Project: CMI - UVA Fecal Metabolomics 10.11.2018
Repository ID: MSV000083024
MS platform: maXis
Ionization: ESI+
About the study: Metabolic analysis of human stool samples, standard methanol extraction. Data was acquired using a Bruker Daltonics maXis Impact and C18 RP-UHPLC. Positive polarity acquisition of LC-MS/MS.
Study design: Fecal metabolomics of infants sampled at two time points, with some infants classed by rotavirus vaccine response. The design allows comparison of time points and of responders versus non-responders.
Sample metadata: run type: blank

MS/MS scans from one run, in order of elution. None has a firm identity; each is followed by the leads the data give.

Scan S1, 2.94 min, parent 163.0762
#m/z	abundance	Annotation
79.0547	9	C6H7+ (loss of C4H4O2)
84.9601	13
95.0142	7
105.0342	68	C7H5O+ (loss of C3H6O)
114.9534	9
116.0303	3
116.9876	5
122.0186	7
132.9578	8
132.9936	5
135.0431	8	C8H7O2+ (loss of C2H4)
137.0587	19	C8H9O2+ (loss of C2H2)
143.0009	7
145.1020	7
149.0634	11
152.9933	5
163.0750	100	precursor
Call: Ion C10H11O2+, likely [M+H]+ of C10H10O2; structure open.
Ranked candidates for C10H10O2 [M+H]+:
  Allyl benzoate, C=CCOC(=O)c1ccccc1: 39%
  1-(7-methoxycyclohepta-1,3,4,6-tetraen-1-yl)ethanone, COC1=CC=C=CC=C1C(C)=O: 14%
  Benzoylacetone, CC(=O)CC(=O)c1ccccc1: 13%
  something else: 34%

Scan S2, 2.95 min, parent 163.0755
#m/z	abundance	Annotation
78.0421	11
79.0088	8
79.0209	11
81.0691	12	C6H9+ (loss of C4H2O2)
102.0047	17
104.0129	10
105.0130	6
105.0332	100	C7H5O+ (loss of C3H6O)
107.0204	14
110.0095	10
128.0981	9
132.0402	19
138.9877	8
149.0134	16
163.0746	57	precursor
Call: Ion C10H11O2+, likely [M+H]+ of C10H10O2; structure open.
Ranked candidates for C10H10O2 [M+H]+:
  3-methyl-2,4-benzodioxepine, CC1OC=c2ccccc2=CO1: 17%
  Benzoylacetone, CC(=O)CC(=O)c1ccccc1: 10%
  5-ethoxy-2-benzofuran, CCOc1ccc2cocc2c1: 9%
  Allyl benzoate, C=CCOC(=O)c1ccccc1: 9%
  something else: 55%

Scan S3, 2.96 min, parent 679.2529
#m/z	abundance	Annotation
81.0331	14	C5H5O+
97.0282	5	C5H5O2+
130.9995	6
161.1009	7
167.1066	8	C10H15O2+
201.1261	6	C12H18NaO+
224.8163	5
236.8261	6
337.1057	48
346.1100	6
364.8098	5
365.1371	100
366.1439	21	C20H23NaO5+•
433.0652	5
437.0700	5
441.2009	6	C27H30NaO4+
483.9927	5
495.1010	5
500.8232	6
526.5121	6
592.8323	6
609.1295	6
Call: Ion C38H40NaO10+, likely [2M+Na]+ of C19H20O5; structure open. Another ion of the same compound would help confirm this.

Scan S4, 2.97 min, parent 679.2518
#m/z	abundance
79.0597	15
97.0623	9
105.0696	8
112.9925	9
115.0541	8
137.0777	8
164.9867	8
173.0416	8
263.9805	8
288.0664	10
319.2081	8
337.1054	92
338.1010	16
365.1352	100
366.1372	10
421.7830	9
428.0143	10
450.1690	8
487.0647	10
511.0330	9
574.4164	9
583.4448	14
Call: Small ions: 115.0541 C9H7+, 105.0696 C8H9+.

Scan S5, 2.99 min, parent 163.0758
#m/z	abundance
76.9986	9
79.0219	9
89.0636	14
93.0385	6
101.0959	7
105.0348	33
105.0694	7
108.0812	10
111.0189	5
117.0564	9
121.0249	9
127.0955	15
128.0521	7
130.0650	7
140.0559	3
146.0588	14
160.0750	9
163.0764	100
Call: Ion C10H11O2+, likely [M+H]+ of C10H10O2; structure open.

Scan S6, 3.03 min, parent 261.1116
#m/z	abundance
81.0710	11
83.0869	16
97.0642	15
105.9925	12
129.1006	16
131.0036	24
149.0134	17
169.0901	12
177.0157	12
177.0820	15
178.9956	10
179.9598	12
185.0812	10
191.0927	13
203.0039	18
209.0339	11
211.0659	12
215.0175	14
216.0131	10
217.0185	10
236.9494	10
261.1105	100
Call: Small ions: 83.0869 C6H11+, 81.0710 C6H9+.

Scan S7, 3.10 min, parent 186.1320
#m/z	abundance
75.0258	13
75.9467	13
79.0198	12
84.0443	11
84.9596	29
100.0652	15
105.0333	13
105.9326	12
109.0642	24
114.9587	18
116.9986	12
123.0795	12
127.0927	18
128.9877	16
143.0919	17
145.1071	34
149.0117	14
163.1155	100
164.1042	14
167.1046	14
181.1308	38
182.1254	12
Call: No annotation.

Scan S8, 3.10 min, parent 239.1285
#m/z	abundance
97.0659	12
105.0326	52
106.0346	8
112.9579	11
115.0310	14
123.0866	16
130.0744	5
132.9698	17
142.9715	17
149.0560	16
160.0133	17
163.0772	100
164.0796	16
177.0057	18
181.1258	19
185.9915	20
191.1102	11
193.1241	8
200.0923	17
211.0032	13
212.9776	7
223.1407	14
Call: Best ion formula, uncertain: C13H19O4+. Some main peaks are unassigned, so the spectrum may be mixed.
